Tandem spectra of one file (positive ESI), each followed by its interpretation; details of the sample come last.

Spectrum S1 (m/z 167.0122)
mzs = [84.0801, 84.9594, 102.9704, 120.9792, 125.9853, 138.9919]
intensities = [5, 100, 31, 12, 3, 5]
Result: Reads as inorganic or metal-containing ion. (p = 0.80). Retention time: 554 s.

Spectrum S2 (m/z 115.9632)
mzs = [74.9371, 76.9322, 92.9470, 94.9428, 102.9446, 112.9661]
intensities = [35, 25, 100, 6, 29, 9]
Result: Reads as inorganic or metal-containing ion. A better scan would help confirm this. (p = 0.75). Retention time: 555 s.

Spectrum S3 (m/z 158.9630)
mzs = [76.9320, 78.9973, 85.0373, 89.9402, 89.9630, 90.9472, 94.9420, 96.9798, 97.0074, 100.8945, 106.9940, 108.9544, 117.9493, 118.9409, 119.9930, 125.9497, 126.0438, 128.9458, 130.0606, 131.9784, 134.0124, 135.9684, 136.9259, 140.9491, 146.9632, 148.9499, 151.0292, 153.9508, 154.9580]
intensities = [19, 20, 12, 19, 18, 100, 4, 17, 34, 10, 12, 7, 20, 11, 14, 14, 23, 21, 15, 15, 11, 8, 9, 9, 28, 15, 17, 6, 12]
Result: Reads as inorganic or metal-containing ion. A better scan would help confirm this. (p = 0.71). Retention time: 560 s.

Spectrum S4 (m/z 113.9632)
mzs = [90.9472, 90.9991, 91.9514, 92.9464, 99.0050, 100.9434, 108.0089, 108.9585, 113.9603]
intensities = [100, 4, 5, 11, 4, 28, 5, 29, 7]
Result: Reads as inorganic or metal-containing ion. (p = 0.80). Retention time: 560 s.

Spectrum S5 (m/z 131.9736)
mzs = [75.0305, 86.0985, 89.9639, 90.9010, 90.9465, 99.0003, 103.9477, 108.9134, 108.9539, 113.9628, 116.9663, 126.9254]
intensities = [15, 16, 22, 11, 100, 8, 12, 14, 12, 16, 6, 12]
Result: Reads as inorganic or metal-containing ion. A better scan would help confirm this. (p = 0.77). Retention time: 569 s.

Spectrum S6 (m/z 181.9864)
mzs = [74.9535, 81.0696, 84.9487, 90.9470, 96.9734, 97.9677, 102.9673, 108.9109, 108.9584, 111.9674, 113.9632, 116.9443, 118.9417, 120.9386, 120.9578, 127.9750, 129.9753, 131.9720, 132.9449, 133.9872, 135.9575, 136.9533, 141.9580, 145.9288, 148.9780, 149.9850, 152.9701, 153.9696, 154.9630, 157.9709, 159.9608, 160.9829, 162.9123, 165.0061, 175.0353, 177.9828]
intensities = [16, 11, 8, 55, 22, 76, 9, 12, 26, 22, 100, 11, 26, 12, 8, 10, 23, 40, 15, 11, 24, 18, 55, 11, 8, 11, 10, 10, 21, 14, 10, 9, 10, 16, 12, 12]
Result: Reads as inorganic or metal-containing ion. A better scan would help confirm this. (p = 0.78). Retention time: 576 s.

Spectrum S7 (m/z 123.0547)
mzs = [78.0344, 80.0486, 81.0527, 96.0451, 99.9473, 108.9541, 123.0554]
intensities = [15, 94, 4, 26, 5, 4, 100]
label = ["C5H4N+ (loss of CH3NO)", "C5H6N+ (loss of HNCO)", "", "C5H6NO+ (loss of HCN)", "", "", "C6H7N2O+ precursor"]
Result: [M+H]+ of C6H6N2O, probably Nicotinamide, NC(=O)c1cccnc1. Class: Pyridines and derivatives. A better scan would help confirm this. (p = 0.86). Retention time: 582 s.
Chance of each structure for C6H6N2O [M+H]+: Nicotinamide, NC(=O)c1cccnc1 0.86; not listed 0.14

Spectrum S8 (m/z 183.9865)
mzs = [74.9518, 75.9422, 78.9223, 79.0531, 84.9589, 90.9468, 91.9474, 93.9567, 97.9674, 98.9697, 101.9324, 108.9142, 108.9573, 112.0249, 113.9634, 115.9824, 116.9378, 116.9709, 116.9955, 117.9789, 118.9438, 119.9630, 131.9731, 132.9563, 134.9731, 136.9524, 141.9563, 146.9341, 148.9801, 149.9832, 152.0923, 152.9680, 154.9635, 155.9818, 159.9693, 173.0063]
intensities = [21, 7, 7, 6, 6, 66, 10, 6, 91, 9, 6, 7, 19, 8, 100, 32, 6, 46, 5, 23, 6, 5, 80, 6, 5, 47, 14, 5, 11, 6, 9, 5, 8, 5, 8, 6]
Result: Reads as inorganic or metal-containing ion. (p = 0.80). Retention time: 582 s.

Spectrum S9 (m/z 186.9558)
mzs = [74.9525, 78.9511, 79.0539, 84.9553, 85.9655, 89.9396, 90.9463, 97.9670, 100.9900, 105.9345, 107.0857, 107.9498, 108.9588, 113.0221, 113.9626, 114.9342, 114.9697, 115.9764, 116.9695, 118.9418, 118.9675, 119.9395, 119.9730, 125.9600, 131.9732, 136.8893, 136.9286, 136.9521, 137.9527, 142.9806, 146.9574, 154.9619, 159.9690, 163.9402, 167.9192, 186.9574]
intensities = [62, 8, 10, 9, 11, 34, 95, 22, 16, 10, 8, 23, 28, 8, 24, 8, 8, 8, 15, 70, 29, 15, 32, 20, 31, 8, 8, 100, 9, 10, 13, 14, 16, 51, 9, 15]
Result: Reads as inorganic or metal-containing ion. A better scan would help confirm this. (p = 0.78). Retention time: 583 s.

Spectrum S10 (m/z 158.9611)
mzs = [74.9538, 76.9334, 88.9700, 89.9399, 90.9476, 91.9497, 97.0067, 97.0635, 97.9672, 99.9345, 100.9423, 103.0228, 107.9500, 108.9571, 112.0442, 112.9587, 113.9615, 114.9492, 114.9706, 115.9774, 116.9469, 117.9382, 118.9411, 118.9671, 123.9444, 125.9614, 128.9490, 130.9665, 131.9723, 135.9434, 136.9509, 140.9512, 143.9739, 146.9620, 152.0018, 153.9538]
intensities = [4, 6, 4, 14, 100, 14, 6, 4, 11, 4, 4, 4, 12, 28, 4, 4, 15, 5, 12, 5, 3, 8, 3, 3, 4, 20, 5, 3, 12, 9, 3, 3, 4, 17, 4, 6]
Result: Reads as inorganic or metal-containing ion. (p = 0.80). Retention time: 584 s.

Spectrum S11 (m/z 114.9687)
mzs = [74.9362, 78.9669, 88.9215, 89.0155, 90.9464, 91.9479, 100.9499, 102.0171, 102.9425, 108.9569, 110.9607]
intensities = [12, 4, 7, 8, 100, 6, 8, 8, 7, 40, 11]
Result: Reads as inorganic or metal-containing ion. (p = 0.80). Retention time: 589 s.

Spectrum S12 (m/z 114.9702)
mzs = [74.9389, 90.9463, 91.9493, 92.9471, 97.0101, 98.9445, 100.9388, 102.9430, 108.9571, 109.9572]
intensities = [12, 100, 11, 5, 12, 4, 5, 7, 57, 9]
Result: Reads as inorganic or metal-containing ion. (p = 0.80). Retention time: 592 s.

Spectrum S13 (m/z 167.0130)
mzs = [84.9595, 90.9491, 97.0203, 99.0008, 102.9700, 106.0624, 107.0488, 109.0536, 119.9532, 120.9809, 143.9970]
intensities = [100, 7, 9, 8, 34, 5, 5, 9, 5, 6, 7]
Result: Reads as inorganic or metal-containing ion. (p = 0.80). Retention time: 592 s.

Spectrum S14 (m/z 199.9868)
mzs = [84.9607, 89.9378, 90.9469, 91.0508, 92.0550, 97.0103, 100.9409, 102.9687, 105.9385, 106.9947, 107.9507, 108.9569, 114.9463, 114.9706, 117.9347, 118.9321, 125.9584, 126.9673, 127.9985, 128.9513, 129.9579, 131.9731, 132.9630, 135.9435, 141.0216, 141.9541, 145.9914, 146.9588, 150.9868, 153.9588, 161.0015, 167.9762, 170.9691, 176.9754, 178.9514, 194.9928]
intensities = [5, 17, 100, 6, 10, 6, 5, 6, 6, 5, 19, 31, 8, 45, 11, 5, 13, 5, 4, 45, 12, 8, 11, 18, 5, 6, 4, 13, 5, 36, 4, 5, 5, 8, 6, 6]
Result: Reads as inorganic or metal-containing ion. A better scan would help confirm this. (p = 0.78). Retention time: 604 s.

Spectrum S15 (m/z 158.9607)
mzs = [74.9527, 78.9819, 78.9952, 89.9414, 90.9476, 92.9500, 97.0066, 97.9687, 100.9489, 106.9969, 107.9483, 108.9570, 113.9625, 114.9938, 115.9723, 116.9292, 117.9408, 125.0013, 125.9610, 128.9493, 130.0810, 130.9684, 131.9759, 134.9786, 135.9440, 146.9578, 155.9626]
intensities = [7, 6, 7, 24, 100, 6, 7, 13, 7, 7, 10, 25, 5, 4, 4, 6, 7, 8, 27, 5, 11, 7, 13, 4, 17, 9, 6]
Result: Reads as inorganic or metal-containing ion. (p = 0.80). Retention time: 613 s.

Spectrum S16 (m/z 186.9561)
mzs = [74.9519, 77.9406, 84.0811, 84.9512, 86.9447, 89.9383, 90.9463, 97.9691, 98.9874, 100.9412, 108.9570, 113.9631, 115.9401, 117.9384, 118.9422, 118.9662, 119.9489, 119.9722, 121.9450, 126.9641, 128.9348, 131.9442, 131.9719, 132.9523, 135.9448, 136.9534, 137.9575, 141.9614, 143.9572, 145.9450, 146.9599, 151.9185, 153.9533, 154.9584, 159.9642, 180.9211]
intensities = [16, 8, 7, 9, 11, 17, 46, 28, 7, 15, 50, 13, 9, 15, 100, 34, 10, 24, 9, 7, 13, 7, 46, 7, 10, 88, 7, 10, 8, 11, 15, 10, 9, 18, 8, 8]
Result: Reads as inorganic or metal-containing ion. (p = 0.80). Retention time: 613 s.

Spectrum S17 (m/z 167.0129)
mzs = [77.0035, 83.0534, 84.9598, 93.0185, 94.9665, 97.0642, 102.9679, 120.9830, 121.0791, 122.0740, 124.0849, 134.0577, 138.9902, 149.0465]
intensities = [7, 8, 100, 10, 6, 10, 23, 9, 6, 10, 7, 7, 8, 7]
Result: Probably not a sample metabolite as such: calcium adduct ion, CaC5H7N2O2+. (p = 0.58). Retention time: 623 s.

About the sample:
Sample origin: Mus musculus
Mass spectrometer: maXis
This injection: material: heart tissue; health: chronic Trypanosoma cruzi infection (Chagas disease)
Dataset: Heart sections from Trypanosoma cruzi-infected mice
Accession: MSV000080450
